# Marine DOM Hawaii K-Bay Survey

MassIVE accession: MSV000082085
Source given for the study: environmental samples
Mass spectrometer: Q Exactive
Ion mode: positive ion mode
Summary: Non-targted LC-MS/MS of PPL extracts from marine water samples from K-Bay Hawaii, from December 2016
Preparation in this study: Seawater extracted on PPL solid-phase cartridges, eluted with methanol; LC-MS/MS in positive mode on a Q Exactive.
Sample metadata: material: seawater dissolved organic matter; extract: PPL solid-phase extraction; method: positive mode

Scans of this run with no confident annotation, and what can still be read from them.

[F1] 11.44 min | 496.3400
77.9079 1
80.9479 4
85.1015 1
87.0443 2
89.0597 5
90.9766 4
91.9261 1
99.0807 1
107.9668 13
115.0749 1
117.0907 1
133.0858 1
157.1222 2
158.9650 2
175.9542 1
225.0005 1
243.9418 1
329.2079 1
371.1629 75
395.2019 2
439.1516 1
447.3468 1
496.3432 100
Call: Tentative composition C31H46NO4+. This spectrum alone may not be enough to confirm it.

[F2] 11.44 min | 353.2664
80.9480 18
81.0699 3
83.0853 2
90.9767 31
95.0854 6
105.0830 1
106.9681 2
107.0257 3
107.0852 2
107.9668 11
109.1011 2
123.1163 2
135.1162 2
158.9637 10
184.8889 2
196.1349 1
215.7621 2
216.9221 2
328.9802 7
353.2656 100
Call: Ion formula C19H38NaO4+; adduct and structure open. Another ion of the same compound would help confirm this.

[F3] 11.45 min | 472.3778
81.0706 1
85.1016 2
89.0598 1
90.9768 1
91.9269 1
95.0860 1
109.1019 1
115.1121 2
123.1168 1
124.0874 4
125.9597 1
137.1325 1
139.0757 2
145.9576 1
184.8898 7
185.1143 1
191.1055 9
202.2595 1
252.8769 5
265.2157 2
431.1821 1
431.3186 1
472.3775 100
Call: Fragment formulas: 265.2157 C17H29O2+, 191.1055 C12H15O2+, 139.0757 C8H11O2+, 115.1121 C7H15O+, 109.1019 C8H13+, 85.1016 C6H13+. Tentative composition C30H50NO3+.

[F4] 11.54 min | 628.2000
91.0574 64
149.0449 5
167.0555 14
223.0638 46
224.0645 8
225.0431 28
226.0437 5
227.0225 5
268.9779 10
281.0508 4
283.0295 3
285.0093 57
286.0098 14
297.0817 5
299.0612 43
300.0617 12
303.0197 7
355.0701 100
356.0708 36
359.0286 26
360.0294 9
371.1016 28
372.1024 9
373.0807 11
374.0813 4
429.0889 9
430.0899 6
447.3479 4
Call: Likely siloxane background ion.

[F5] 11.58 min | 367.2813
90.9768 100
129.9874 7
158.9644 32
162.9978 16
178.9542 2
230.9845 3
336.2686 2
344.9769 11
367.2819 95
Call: Ion formula C20H40NaO4+; adduct and structure open. Another ion of the same compound would help confirm this. Much of the strong signal is not assigned to this ion.

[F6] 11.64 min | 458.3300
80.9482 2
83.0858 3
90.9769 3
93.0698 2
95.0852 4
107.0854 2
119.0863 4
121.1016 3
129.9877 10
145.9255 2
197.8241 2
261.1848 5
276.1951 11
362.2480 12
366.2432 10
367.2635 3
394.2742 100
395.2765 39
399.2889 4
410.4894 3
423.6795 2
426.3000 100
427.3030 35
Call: Fragment formulas: 426.3000 C27H40NO3+, 394.2742 C26H36NO2+, 362.2480 C25H32NO+. C28H44NO4+; most likely C28H43NO4 as [M+H]+. No structure assigned.

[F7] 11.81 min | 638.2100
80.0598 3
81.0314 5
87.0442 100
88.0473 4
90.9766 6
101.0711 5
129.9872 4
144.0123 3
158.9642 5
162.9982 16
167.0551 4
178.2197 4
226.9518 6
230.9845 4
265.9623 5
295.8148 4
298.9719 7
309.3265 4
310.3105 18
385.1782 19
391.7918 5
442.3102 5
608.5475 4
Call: Small ions: 101.0711 C4H9N2O+, 87.0442 C4H7O2+. Formula: undetermined. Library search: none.

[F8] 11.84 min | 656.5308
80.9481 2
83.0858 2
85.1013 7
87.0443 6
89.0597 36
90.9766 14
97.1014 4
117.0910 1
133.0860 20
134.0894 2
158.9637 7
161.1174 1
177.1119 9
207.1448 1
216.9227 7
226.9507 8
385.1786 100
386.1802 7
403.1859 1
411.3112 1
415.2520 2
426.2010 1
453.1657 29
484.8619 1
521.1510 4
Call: Ion formula C34H74NO10+; adduct and structure open. A better scan would help confirm this. Much of the strong signal is not assigned to this ion.

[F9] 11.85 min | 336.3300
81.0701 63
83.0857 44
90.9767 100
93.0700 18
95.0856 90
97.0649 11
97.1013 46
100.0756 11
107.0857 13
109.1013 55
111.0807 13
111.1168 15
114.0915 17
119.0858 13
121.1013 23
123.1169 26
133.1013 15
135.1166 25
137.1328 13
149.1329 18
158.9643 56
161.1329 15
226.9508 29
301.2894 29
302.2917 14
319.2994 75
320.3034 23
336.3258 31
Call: Small ions: 135.1166 C10H15+, 123.1169 C9H15+, 121.1013 C9H13+, 109.1013 C8H13+, 97.1013 C7H13+, 95.0856 C7H11+, 83.0857 C6H11+, 81.0701 C6H9+. Formula: undetermined. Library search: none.

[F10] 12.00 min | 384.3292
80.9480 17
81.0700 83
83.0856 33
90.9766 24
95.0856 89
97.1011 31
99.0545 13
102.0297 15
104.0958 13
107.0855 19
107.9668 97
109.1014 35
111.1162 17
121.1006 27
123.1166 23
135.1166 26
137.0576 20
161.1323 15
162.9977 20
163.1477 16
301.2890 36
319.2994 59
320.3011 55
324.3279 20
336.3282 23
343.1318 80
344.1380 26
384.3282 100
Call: Neutral losses: CH4S to 336.3282. C23H46NOS+; most likely C23H45NOS as [M+H]+. No structure assigned. A better scan would help confirm this.

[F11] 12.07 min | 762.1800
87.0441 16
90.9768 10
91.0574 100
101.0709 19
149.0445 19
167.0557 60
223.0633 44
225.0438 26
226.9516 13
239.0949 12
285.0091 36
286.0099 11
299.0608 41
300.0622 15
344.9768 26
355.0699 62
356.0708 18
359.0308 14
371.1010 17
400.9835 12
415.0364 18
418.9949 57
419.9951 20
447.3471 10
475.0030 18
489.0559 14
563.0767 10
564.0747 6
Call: Likely siloxane background ion.

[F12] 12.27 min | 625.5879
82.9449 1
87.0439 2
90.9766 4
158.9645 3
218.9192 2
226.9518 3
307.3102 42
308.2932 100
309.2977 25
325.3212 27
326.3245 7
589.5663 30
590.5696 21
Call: Neutral losses: 2 H2O to 589.5663. Assigned ions: 308.2932 C20H38NO+, 307.3102 C20H39N2+. Tentatively CCCCCCC(O)CCCCCCCCCCC(=O)NCCNC(=O)CCCCCCCCCCC(O)CCCCCC or a related isomer (C38H76N2O4, [M+H]+). Class: Fatty Acyls.
Candidates for C38H76N2O4 [M+H]+, with the chance of each: CCCCCCC(O)CCCCCCCCCCC(=O)NCCNC(=O)CCCCCCCCCCC(O)CCCCCC, p=0.53; other, p=0.47

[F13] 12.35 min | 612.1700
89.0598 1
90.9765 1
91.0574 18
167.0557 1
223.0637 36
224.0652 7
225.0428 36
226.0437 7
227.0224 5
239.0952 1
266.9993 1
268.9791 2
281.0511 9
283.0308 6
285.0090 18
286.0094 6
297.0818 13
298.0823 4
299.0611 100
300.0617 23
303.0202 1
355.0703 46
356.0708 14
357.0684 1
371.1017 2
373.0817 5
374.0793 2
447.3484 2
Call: Likely siloxane background ion.

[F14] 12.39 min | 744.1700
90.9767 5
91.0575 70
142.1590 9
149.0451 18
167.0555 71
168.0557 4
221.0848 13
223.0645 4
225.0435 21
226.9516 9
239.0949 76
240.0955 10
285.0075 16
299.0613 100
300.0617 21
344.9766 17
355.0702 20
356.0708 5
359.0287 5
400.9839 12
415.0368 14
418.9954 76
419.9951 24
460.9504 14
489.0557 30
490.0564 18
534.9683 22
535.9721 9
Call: Likely siloxane background ion.

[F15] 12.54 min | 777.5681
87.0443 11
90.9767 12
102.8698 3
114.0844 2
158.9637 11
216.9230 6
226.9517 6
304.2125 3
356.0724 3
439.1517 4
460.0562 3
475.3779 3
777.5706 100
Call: Ion formula C40H82NaO12+; adduct and structure open. Another ion of the same compound would help confirm this.
